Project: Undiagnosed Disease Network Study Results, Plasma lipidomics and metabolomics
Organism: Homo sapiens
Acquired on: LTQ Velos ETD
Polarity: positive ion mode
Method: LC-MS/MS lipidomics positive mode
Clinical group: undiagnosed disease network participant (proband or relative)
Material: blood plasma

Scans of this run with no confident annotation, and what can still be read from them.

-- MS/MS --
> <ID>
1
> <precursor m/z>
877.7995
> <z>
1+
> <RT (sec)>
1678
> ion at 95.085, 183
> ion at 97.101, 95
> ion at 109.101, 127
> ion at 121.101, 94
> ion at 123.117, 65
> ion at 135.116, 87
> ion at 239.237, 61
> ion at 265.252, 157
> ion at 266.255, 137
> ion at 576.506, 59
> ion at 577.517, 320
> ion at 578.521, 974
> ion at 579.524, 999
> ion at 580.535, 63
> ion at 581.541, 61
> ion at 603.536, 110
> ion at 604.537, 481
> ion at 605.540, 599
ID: Best ion formula, uncertain: C55H106NO6+. The selected precursor is its M+1 isotope peak. Confidence 0.82.

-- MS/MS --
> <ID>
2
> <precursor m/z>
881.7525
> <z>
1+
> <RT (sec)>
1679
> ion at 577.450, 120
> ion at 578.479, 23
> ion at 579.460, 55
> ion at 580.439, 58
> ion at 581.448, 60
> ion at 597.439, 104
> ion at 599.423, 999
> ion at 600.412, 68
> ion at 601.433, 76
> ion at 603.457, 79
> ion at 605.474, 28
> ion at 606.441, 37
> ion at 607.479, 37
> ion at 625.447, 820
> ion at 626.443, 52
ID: The ion is C55H102NaO6+. This scan alone may not settle the call.

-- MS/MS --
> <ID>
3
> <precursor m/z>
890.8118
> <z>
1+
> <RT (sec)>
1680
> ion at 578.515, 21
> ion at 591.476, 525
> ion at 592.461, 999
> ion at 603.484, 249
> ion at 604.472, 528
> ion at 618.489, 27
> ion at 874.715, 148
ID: Best ion formula, uncertain: C56H108NO6+. Much of the strong signal is not assigned to this ion.
